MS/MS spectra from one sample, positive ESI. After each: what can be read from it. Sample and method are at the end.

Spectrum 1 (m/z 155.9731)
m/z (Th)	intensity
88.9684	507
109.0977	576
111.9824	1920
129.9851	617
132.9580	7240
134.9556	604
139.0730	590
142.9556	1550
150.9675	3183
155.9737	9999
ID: Likely inorganic or metal-containing ion. (p = 0.80). RT 1.8 min.

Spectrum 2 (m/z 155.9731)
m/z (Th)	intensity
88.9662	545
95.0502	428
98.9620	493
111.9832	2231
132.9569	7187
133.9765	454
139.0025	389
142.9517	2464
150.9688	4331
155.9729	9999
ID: Likely inorganic or metal-containing ion. (p = 0.80). RT 1.8 min.

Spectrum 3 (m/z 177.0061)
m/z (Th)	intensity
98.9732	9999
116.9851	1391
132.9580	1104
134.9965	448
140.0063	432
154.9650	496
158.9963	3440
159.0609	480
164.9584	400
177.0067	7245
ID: Likely inorganic or metal-containing ion. (p = 0.80). RT 1.9 min.

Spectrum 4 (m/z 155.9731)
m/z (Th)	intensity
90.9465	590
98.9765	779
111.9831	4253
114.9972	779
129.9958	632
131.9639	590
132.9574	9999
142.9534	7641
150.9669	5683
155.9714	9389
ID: Likely inorganic or metal-containing ion. (p = 0.80). RT 1.9 min.

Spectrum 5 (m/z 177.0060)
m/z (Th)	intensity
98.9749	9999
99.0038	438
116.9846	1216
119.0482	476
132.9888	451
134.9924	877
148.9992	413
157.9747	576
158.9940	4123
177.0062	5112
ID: Likely inorganic or metal-containing ion. (p = 0.80). RT 1.9 min.

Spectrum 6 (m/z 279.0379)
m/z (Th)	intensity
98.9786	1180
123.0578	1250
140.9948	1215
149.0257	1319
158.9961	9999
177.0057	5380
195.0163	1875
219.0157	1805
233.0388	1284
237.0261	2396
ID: Losses from the precursor: C2H2O to 237.0261, C2H4O2 to 219.0157. No formula scored well. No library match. RT 1.9 min.

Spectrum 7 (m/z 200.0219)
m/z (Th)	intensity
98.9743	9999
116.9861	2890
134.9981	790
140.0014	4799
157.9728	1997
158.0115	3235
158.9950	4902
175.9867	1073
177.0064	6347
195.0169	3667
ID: Probably not a sample metabolite as such: calcium adduct ion, CaC6H10NO4+. (p = 0.97). RT 1.9 min.

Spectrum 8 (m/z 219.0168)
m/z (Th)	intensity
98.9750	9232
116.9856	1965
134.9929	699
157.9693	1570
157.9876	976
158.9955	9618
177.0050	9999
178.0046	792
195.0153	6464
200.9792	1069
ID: Likely metal adduct ion. (p = 0.79). RT 1.9 min.

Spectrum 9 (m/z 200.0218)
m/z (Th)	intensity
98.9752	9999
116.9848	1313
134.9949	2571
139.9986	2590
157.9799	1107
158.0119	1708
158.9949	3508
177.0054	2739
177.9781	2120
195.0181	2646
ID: Probably not a sample metabolite as such: calcium adduct ion, CaC6H10NO4+. (p = 0.97). RT 1.9 min.

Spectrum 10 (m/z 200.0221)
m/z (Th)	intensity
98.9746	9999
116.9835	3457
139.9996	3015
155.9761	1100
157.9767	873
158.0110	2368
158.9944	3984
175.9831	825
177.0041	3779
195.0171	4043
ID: Probably not a sample metabolite as such: calcium adduct ion, CaC6H10NO4+. (p = 0.97). RT 1.9 min.

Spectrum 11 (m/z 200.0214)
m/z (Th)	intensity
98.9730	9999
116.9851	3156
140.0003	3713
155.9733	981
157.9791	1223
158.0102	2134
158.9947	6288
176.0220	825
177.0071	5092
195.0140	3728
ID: Probably not a sample metabolite as such: calcium adduct ion, CaC6H10NO4+. (p = 0.97). RT 1.9 min.

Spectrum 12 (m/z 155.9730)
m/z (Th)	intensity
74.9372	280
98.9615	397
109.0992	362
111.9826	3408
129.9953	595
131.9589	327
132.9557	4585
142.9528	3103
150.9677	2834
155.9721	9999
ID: Likely inorganic or metal-containing ion. (p = 0.80). RT 2.0 min.

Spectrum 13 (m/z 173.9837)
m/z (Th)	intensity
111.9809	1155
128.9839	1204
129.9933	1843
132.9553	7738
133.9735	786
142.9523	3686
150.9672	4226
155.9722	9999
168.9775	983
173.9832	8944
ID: Likely inorganic or metal-containing ion. (p = 0.80). RT 2.0 min.

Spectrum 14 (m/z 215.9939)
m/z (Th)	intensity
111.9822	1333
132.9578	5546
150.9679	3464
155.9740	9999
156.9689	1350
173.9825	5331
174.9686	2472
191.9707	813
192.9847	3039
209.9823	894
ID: Likely inorganic or metal-containing ion. (p = 0.80). RT 2.0 min.

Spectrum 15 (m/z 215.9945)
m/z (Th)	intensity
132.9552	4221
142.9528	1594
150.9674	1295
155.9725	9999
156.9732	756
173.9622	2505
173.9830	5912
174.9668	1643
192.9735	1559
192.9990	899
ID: Likely inorganic or metal-containing ion. (p = 0.80). RT 2.0 min.

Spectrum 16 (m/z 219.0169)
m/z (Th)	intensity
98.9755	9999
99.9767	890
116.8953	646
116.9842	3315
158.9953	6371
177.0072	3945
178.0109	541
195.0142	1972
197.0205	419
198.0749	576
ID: Likely metal adduct ion. (p = 0.79). RT 2.0 min.

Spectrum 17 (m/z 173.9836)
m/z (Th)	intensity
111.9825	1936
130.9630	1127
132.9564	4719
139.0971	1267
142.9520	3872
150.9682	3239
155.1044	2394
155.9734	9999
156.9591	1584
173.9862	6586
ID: Likely inorganic or metal-containing ion. (p = 0.80). RT 2.1 min.

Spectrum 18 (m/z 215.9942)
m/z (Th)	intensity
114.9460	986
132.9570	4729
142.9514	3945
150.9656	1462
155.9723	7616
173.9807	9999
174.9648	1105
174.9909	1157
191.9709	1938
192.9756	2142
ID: Likely inorganic or metal-containing ion. (p = 0.80). RT 2.1 min.

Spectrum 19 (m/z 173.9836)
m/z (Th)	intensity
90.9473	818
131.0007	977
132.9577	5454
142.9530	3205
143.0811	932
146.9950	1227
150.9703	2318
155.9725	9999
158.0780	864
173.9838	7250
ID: Likely inorganic or metal-containing ion. (p = 0.80). RT 2.1 min.

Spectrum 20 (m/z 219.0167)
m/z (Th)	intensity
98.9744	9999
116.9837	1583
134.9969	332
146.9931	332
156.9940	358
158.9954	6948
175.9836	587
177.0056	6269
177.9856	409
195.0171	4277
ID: Likely metal adduct ion. (p = 0.79). RT 2.1 min.

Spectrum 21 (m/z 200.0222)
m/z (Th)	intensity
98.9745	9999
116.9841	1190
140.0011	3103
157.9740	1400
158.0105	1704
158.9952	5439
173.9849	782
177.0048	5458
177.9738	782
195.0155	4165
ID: Probably not a sample metabolite as such: calcium adduct ion, CaC6H10NO4+. (p = 0.97). RT 2.1 min.

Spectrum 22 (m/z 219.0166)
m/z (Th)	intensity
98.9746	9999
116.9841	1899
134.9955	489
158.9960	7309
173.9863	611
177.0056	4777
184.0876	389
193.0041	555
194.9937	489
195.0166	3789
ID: Likely metal adduct ion. (p = 0.79). RT 2.1 min.

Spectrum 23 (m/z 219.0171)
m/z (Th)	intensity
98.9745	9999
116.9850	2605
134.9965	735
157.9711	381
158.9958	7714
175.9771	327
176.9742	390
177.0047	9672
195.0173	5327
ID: Likely metal adduct ion. (p = 0.79). RT 2.1 min.

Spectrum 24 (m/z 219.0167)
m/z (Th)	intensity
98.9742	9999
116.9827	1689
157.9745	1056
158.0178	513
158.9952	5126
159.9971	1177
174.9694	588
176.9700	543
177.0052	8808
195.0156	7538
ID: Likely metal adduct ion. (p = 0.79). RT 2.1 min.

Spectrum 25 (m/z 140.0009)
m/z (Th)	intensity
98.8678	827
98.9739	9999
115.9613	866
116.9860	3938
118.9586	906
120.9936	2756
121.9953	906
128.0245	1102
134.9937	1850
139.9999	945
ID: Likely inorganic or metal-containing ion. (p = 0.80). RT 2.1 min.

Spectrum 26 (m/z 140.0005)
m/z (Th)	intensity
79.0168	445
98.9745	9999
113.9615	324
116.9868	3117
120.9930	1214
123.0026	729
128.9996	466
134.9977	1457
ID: Likely inorganic or metal-containing ion. (p = 0.80). RT 2.2 min.

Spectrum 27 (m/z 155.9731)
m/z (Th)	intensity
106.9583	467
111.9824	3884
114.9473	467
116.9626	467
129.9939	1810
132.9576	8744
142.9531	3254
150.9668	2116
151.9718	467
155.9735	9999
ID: Likely inorganic or metal-containing ion. (p = 0.80). RT 2.2 min.

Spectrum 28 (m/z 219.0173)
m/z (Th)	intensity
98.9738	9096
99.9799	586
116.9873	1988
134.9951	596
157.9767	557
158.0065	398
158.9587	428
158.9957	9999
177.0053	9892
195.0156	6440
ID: Likely metal adduct ion. (p = 0.79). RT 2.2 min.

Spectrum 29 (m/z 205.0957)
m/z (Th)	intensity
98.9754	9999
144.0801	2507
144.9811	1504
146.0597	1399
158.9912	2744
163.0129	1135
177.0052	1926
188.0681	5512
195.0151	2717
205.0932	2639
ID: Composition C11H13N2O2+; not identified further. This scan alone may not settle the call. Some main peaks are unassigned, so the spectrum may be mixed. RT 2.2 min.

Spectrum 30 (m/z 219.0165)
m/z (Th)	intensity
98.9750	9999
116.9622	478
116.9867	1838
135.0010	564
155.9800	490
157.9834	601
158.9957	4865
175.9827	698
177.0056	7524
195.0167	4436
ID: Likely metal adduct ion. (p = 0.79). RT 2.2 min.

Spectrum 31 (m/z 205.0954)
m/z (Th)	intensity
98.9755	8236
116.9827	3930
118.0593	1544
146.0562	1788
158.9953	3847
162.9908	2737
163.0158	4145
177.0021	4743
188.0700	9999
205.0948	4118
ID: Best ion formula, uncertain: C11H13N2O2+. This scan alone may not settle the call. Some main peaks are unassigned, so the spectrum may be mixed. RT 2.2 min.

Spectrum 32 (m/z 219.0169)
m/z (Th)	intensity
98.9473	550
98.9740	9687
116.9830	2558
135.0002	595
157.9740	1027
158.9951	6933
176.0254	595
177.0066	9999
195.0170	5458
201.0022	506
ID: Likely metal adduct ion. (p = 0.79). RT 2.2 min.

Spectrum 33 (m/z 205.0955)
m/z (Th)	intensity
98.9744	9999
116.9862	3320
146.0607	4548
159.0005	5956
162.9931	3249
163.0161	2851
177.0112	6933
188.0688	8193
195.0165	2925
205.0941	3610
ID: Best ion formula, uncertain: C11H13N2O2+. This scan alone may not settle the call. Some main peaks are unassigned, so the spectrum may be mixed. RT 2.2 min.

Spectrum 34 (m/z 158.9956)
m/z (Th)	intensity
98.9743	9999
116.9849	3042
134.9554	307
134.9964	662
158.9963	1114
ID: Likely inorganic or metal-containing ion. (p = 0.80). RT 2.3 min.

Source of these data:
Organism or sample type: Mus musculus
Acquired on: Bruker impact HD (Q-TOF)
Study design: Maternal and fetal metabolites of pregnant mice at embryonic day 16.5 were profiled by LC-MS.
Time: embryonic day 16.5
Dataset: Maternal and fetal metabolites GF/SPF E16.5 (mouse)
